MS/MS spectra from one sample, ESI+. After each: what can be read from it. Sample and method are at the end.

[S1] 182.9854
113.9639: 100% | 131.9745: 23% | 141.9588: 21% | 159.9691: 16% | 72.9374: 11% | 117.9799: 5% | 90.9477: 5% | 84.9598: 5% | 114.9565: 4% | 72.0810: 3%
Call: Reads as inorganic or metal-containing ion. RT 5.0 min.

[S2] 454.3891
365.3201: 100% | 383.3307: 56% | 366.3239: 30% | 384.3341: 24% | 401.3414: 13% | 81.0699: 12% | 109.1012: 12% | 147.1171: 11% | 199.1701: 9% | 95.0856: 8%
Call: Likely 5beta-cholestane-3alpha,7alpha,12alpha,26-tetrol, CC(CO)CCCC(C)C1CCC2C3C(O)CC4CC(O)CCC4(C)C3CC(O)C12C or a close isomer (C27H48O4, [M+NH4]+). Likely class: Steroids and steroid derivatives. RT 5.0 min.
Peaks:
- 401.3414 C27H45O2+ (2 H2O + NH3 lost)
- 383.3307 C27H43O+ (H9NO3 lost)
- 365.3201 C27H41+ (H11NO4 lost)
- 199.1701 C12H23O2+
- 147.1171 C11H15+
- 109.1012 C8H13+
- 95.0856 C7H11+
- 81.0699 C6H9+
Candidates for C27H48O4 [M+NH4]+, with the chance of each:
- Cholestane-3,7,12,25-tetrol, CC(CCCC(C)(C)O)C1CCC2C3C(O)CC4CC(O)CCC4(C)C3CC(O)C12C (11%)
- 5beta-cholestane-3alpha,7alpha,12alpha,26-tetrol, CC(CO)CCCC(C)C1CCC2C3C(O)CC4CC(O)CCC4(C)C3CC(O)C12C (8%)
- 5beta-cholestane-3alpha,7alpha,12alpha,24-tetrol, CC(C)C(O)CCC(C)C1CCC2C3C(O)CC4CC(O)CCC4(C)C3CC(O)C12C (5%)
- 5beta-Cholestane-3alpha,7alpha,12alpha,23-tetrol, CC(C)CC(O)CC(C)C1CCC2C3C(O)CC4CC(O)CCC4(C)C3CC(O)C12C (3%)
- not listed (73%)

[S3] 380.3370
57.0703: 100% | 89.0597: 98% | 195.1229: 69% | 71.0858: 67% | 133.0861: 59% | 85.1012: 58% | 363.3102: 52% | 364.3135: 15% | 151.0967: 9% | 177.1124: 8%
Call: Likely 3,6,9,12-Tetraoxatetracosan-1-ol, CCCCCCCCCCCCOCCOCCOCCOCCO or a close isomer (C20H42O5, [M+NH4]+). Likely class: Organooxygen compounds. RT 5.7 min.
Peaks:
- 363.3102 C20H43O5+ (NH3 lost)
- 195.1229 C8H19O5+
- 151.0967 C6H15O4+
- 85.1012 C6H13+
- 71.0858 C5H11+
- 57.0703 C4H9+
Candidates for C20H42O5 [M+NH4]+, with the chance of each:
- 3,6,9,12-Tetraoxatetracosan-1-ol, CCCCCCCCCCCCOCCOCCOCCOCCO (78%)
- 2-[2-[2-[2-(5-methylundecoxy)ethoxy]ethoxy]ethoxy]ethanol, CCCCCCC(C)CCCCOCCOCCOCCOCCO (5%)
- not listed (17%)

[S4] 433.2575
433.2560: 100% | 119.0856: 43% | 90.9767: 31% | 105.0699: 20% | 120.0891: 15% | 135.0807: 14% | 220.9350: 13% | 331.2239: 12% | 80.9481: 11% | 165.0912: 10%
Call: Small ions: 165.0912 C10H13O2+, 135.0807 C9H11O+, 119.0856 C9H11+, 105.0699 C8H9+. Formula: undetermined. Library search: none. RT 5.2 min.

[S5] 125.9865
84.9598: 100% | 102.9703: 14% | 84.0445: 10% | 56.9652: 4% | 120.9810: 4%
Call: Likely calcium adduct ion: CaC3H4NO2+. RT 4.7 min.

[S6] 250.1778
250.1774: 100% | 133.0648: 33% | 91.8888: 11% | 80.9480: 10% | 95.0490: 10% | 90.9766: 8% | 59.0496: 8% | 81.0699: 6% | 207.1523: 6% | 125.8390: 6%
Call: Ion formula C13H25NNaO2+; adduct and structure open. Another ion of the same compound would help confirm this. RT 5.5 min.

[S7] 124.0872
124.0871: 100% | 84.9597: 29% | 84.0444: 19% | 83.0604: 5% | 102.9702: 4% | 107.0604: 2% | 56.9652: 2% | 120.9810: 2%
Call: Tentative composition C6H10N3+. The call may need more than this one scan. RT 5.5 min.

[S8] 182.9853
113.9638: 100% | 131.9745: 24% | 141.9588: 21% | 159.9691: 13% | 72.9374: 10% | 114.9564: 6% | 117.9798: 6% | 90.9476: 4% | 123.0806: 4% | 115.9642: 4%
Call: Reads as inorganic or metal-containing ion. RT 5.4 min.

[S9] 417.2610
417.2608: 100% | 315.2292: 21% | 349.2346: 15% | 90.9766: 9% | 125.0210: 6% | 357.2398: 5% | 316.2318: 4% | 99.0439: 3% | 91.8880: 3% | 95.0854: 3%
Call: Ion formula C20H42KO6+; adduct and structure open. Another ion of the same compound would help confirm this. RT 5.3 min.

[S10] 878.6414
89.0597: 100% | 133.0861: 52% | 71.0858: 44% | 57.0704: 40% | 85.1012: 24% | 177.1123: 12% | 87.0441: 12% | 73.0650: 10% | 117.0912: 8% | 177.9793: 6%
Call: Tentatively CCCCCCCCCCCCCOCCOCCOCCOCCOCCOCCOCCOCCOCCOCCOCCOCCOCCOCCOCCO or a related isomer (C43H88O16, [M+NH4]+). RT 5.8 min.
Peaks:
- 177.1123 C8H17O4+
- 133.0861 C6H13O3+
- 117.0912 C6H13O2+
- 89.0597 C4H9O2+
- 87.0441 C4H7O2+
- 85.1012 C6H13+
- 73.0650 C4H9O+
- 71.0858 C5H11+
- 57.0704 C4H9+
Candidates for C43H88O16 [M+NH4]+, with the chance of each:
- CCCCCCCCCCCCCOCCOCCOCCOCCOCCOCCOCCOCCOCCOCCOCCOCCOCCOCCOCCO (28%)
- CC(C)CCCCCCCCCCOCCOCCOCCOCCOCCOCCOCCOCCOCCOCCOCCOCCOCCOCCOCCO (7%)
- not listed (65%)

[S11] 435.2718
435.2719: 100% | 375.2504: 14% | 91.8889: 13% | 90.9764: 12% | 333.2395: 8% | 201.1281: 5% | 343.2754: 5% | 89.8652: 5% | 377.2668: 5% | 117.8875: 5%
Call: Tentative composition C23H40NaO6+. This scan alone may not settle the call. RT 4.9 min.

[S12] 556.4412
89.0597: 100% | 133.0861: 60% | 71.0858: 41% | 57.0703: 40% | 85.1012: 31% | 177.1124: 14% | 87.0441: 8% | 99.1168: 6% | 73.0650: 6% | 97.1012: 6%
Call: Likely Octaethylene glycol monododecyl ether, CCCCCCCCCCCCOCCOCCOCCOCCOCCOCCOCCOCCO or a close isomer (C28H58O9, [M+NH4]+). Likely class: Organooxygen compounds. RT 5.6 min.
Peaks:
- 177.1124 C8H17O4+
- 133.0861 C6H13O3+
- 99.1168 C7H15+
- 97.1012 C7H13+
- 89.0597 C4H9O2+
- 87.0441 C4H7O2+
- 85.1012 C6H13+
- 73.0650 C4H9O+
- 71.0858 C5H11+
- 57.0703 C4H9+
Candidates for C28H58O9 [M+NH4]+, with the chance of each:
- Octaethylene glycol monododecyl ether, CCCCCCCCCCCCOCCOCCOCCOCCOCCOCCOCCOCCO (74%)
- not listed (26%)

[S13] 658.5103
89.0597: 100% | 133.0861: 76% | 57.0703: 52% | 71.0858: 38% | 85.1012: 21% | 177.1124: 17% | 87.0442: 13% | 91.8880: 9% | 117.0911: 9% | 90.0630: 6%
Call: Tentatively C13-Alcohol-10-ethoxylate, CCCCCCCCCCCCCOCCOCCOCCOCCOCCOCCOCCOCCOCCOCCO or a related isomer (C33H68O11, [M+NH4]+). RT 5.8 min.
Peaks:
- 177.1124 C8H17O4+
- 133.0861 C6H13O3+
- 117.0911 C6H13O2+
- 89.0597 C4H9O2+
- 87.0442 C4H7O2+
- 85.1012 C6H13+
- 71.0858 C5H11+
- 57.0703 C4H9+
Candidates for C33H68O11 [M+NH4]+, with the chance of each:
- C13-Alcohol-10-ethoxylate, CCCCCCCCCCCCCOCCOCCOCCOCCOCCOCCOCCOCCOCCOCCO (38%)
- CC(C)CCCCCCCCCCOCCOCCOCCOCCOCCOCCOCCOCCOCCOCCO (4%)
- not listed (58%)

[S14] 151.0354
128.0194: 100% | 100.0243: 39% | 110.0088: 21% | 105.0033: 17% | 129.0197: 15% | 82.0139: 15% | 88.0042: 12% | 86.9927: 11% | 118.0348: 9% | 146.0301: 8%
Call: Likely magnesium adduct ion: MgC5H7N2O2+. RT 5.7 min.

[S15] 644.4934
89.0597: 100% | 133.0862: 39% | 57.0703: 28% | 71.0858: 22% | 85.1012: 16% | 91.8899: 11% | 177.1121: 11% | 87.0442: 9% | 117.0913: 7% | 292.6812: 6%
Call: Tentatively CCCCCCCCCCCCOCCOCCOCCOCCOCCOCCOCCOCCOCCOCCO or a related isomer (C32H66O11, [M+NH4]+). Likely class: Organooxygen compounds. RT 5.8 min.
Peaks:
- 177.1121 C8H17O4+
- 133.0862 C6H13O3+
- 117.0913 C6H13O2+
- 89.0597 C4H9O2+
- 87.0442 C4H7O2+
- 85.1012 C6H13+
- 71.0858 C5H11+
- 57.0703 C4H9+
Candidates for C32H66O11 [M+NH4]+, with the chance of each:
- CCCCCCCCCCCCOCCOCCOCCOCCOCCOCCOCCOCCOCCOCCO (51%)
- not listed (49%)

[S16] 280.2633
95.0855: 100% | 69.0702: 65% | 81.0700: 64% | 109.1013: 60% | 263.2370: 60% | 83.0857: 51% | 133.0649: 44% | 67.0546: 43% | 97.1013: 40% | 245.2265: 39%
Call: Ion formula C18H34NO+; adduct and structure open. Likely class: Fatty Acyls. RT 5.0 min.
Peaks:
- 263.2370 C18H31O+ (NH3 lost)
- 245.2265 C18H29+ (H2O + NH3 lost)
- 109.1013 C8H13+
- 97.1013 C7H13+
- 95.0855 C7H11+
- 83.0857 C6H11+
- 81.0700 C6H9+
- 69.0702 C5H9+
- 67.0546 C5H7+

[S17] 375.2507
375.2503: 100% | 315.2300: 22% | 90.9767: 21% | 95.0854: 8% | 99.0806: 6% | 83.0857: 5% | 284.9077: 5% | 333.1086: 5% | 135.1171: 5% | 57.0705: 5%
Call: Ion C21H36NaO4+, likely [M+Na]+ of C21H36O4; structure open. This scan alone may not settle the call. RT 4.8 min.
Peaks:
- 375.2503 C21H36NaO4+ (precursor)
- 315.2300 C19H32NaO2+ (C2H4O2 lost)
- 135.1171 C10H15+
- 99.0806 C6H11O+
- 95.0854 C7H11+
- 83.0857 C6H11+
- 57.0705 C4H9+

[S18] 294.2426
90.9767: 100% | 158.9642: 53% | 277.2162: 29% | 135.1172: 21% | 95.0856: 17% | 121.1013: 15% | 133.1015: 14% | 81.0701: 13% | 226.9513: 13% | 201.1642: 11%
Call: Tentative composition C18H32NO2+. Some main peaks are unassigned, so the spectrum may be mixed. RT 4.9 min.

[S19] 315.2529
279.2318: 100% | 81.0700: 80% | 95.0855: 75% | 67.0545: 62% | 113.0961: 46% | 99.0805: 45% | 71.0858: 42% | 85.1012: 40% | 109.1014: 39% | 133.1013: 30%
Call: Ion C18H35O4+, likely [M+H]+ of C18H34O4; structure open. Likely class: Fatty Acyls. RT 4.8 min.
Peaks:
- 279.2318 C18H31O2+ (2 H2O lost)
- 133.1013 C10H13+
- 113.0961 C7H13O+
- 109.1014 C8H13+
- 99.0805 C6H11O+
- 95.0855 C7H11+
- 85.1012 C6H13+
- 81.0700 C6H9+
- 71.0858 C5H11+
- 67.0545 C5H7+

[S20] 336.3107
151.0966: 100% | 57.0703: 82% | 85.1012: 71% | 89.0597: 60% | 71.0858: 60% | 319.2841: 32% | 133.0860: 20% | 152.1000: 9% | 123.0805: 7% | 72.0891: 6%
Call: Likely Triethylene Glycol Monododecyl Ether, CCCCCCCCCCCCOCCOCCOCCO or a close isomer (C18H38O4, [M+NH4]+). Likely class: Organooxygen compounds. RT 5.7 min.
Peaks:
- 319.2841 C18H39O4+ (NH3 lost)
- 151.0966 C6H15O4+
- 123.0805 C8H11O+
- 85.1012 C6H13+
- 71.0858 C5H11+
- 57.0703 C4H9+
Candidates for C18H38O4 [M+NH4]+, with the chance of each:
- Triethylene Glycol Monododecyl Ether, CCCCCCCCCCCCOCCOCCOCCO (77%)
- 2-[2-[2-(10-methylundecoxy)ethoxy]ethoxy]ethanol, CC(C)CCCCCCCCCOCCOCCOCCO (3%)
- not listed (20%)

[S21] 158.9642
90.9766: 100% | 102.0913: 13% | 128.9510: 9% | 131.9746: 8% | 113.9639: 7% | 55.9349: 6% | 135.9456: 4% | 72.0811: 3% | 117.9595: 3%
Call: Reads as inorganic or metal-containing ion. RT 5.6 min.

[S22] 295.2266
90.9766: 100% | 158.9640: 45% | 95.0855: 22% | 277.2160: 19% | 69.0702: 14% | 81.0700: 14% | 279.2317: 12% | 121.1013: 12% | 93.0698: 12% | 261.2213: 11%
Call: Ion C18H31O3+, likely [M+H]+ of C18H30O3; structure open. Some main peaks are unassigned, so the spectrum may be mixed. RT 5.7 min.

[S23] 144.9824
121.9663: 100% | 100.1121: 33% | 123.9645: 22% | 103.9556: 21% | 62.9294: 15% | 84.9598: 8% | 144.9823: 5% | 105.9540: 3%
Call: Reads as inorganic or metal-containing ion. RT 5.2 min.

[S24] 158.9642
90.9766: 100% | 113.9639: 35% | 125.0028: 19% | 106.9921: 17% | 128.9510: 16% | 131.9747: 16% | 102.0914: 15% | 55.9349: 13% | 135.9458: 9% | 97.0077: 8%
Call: Reads as inorganic or metal-containing ion. This scan alone may not settle the call. RT 4.8 min.

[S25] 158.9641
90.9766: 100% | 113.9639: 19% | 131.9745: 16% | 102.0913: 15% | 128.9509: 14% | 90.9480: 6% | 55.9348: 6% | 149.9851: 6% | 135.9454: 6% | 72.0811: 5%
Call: Reads as inorganic or metal-containing ion. RT 5.3 min.

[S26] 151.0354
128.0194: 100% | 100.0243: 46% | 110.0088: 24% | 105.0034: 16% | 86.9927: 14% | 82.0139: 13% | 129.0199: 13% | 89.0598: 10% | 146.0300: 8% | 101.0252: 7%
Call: Likely magnesium adduct ion: MgC5H7N2O2+. RT 5.0 min.

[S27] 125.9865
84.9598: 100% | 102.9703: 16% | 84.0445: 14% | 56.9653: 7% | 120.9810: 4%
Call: Likely calcium adduct ion: CaC3H4NO2+. RT 5.1 min.

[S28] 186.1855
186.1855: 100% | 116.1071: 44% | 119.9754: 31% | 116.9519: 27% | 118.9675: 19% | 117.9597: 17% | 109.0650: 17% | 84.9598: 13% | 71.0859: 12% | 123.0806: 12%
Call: Ion C11H24NO+, likely [M+H]+ of C11H23NO; structure open. RT 5.1 min.

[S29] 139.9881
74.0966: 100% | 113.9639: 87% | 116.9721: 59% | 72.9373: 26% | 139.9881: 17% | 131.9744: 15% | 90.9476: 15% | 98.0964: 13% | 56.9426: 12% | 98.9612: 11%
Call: Reads as inorganic or metal-containing ion. RT 5.7 min.

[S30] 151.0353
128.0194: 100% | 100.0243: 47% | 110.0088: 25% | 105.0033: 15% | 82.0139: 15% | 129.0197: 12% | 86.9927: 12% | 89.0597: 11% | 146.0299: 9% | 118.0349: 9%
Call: Likely magnesium adduct ion: MgC5H7N2O2+. RT 5.5 min.

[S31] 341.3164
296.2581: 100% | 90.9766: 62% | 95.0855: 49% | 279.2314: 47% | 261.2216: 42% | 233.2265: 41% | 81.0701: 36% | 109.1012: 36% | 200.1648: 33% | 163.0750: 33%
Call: Tentative composition C20H41N2O2+. This scan alone may not settle the call. RT 5.5 min.
Peaks:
- 296.2581 C18H34NO2+ (C2H7N lost)
- 233.2265 C17H29+
- 200.1648 C11H22NO2+
- 109.1012 C8H13+
- 95.0855 C7H11+
- 81.0701 C6H9+
Candidates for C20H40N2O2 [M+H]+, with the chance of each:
- CC(C)CCC(CC(=O)NCCCN(C)C)C1CCOC(C)(C)C1 (27%)
- CC(C)CCC1(CC(=O)NCCCN(C)C)CCOC(C(C)C)C1 (3%)
- not listed (70%)

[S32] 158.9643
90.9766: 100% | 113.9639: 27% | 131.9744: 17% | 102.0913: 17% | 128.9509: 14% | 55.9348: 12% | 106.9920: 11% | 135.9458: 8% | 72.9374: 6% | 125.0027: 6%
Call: Reads as inorganic or metal-containing ion. This scan alone may not settle the call. RT 5.1 min.

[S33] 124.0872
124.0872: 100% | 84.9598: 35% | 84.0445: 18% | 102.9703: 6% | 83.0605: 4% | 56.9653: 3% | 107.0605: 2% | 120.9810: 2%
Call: Tentative composition C6H10N3+. The call may need more than this one scan. RT 5.3 min.

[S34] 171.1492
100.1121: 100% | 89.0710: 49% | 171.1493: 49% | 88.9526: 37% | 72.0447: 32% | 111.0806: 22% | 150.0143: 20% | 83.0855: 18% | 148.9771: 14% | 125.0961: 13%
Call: Ion C9H19N2O+, likely [M+H]+ of C9H18N2O; structure open. RT 4.9 min.
Peaks:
- 171.1493 C9H19N2O+ (precursor)
- 125.0961 C8H13O+ (CH6N2 lost)
- 111.0806 C7H11O+ (C2H8N2 lost)
- 100.1121 C6H14N+ (C3H5NO lost)
- 89.0710 C3H9N2O+ (C6H10 lost)
- 83.0855 C6H11+ (C3H8N2O lost)
- 72.0447 C3H6NO+ (C6H13N lost)
Candidates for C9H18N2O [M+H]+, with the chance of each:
- 3-amino-N-cyclohexylpropanamide, NCCC(=O)NC1CCCCC1 (4%)
- 1-Cyclohexyl-3-ethylurea, CCNC(=O)NC1CCCCC1 (4%)
- 2-amino-N-cyclohexylpropanamide, CC(N)C(=O)NC1CCCCC1 (3%)
- not listed (89%)

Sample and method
Species: Homo sapiens
Mass spectrometer: Q Exactive
Method: positive mode, Q Exactive
Clinical group: schizophrenia
Material: stool
Title: Schizophrenia and aging study
